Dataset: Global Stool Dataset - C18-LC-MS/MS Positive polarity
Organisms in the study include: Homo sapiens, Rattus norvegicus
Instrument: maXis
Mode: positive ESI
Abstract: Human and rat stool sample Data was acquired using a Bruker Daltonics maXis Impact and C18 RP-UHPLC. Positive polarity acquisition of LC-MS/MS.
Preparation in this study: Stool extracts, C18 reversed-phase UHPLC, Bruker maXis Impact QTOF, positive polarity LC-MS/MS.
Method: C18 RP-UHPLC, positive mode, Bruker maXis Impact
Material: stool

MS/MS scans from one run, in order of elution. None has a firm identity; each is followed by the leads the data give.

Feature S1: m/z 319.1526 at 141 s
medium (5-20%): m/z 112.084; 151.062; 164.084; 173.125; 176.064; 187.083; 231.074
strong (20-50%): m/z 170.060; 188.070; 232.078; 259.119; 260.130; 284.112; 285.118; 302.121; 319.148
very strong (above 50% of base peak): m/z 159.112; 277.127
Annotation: Tentative composition C14H19N6O3+. A better scan would help confirm this.
Peak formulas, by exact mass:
  m/z 151.062 C6H7N4O+
  m/z 159.112 C7H15N2O2+
  m/z 170.060 C11H8NO+
  m/z 187.083 C6H11N4O3+
  m/z 188.070 C11H10NO2+
  m/z 259.119 C13H15N4O2+ loss of CH4N2O
  m/z 277.127 C13H17N4O3+ loss of CH2N2
  m/z 284.112 C14H14N5O2+ loss of H2O + NH3
  m/z 302.121 C14H16N5O3+ loss of NH3
  m/z 319.148 precursor

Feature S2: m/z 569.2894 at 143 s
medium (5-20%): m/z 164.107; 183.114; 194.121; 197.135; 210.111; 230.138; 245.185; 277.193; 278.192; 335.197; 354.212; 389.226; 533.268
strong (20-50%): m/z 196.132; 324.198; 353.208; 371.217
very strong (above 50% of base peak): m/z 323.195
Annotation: Mass differences fit 2 H2O to 533.268, C6H12O6 to 389.226, C12H20O10 to 245.185.

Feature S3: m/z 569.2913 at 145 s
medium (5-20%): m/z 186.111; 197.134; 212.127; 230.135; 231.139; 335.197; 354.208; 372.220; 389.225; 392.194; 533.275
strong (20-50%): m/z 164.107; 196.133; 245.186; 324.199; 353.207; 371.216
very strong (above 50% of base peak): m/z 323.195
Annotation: Mass differences fit C6H12O6 to 389.225, C12H20O10 to 245.186.

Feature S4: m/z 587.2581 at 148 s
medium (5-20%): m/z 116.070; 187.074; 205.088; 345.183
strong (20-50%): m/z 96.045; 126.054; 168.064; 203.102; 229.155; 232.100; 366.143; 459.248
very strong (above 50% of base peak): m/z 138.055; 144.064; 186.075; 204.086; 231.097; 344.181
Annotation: By mass alone: 116.070 C5H10NO2+.

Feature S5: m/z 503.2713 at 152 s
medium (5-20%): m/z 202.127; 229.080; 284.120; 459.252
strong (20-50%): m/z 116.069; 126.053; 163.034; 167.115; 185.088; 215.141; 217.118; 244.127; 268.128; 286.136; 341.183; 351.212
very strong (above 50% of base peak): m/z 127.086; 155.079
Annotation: Tentative composition C22H39N4O9+. The call may need more than this one scan.
Peak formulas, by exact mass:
  m/z 116.069 C5H10NO2+
  m/z 127.086 C6H11N2O+
  m/z 155.079 C7H11N2O2+
  m/z 163.034 C4H7N2O5+
  m/z 167.115 C4H15N4O3+
  m/z 217.118 C9H17N2O4+
  m/z 229.080 C9H13N2O5+
  m/z 244.127 C10H18N3O4+
  m/z 268.128 C12H18N3O4+

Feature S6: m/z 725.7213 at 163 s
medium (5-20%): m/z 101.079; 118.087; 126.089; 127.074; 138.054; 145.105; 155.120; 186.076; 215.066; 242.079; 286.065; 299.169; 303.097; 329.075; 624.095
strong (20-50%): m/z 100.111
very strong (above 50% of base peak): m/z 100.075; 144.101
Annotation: By mass alone: 118.087 C5H12NO2+, 100.111 C6H14N+.

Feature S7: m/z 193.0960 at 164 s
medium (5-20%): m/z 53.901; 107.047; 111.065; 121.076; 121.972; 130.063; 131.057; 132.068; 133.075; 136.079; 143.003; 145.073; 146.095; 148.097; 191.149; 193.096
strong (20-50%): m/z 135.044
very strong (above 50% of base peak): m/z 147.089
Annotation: Ion C10H13N2O2+, likely [M+H]+ of C10H12N2O2; structure open.
Peak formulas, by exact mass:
  m/z 107.047 C7H7O+ loss of C3H6N2O
  m/z 121.076 C7H9N2+ loss of C3H4O2
  m/z 130.063 C9H8N+ loss of CH5NO2
  m/z 133.075 C8H9N2+ loss of C2H4O2
  m/z 135.044 C8H7O2+ loss of C2H6N2
  m/z 147.089 C9H11N2+ loss of CH2O2
  m/z 193.096 precursor

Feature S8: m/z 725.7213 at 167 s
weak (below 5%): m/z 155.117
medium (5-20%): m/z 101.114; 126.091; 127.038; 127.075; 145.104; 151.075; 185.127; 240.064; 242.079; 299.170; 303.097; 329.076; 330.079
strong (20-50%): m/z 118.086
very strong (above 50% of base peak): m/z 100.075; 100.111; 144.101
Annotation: By mass alone: 118.086 C5H12NO2+, 100.111 C6H14N+.
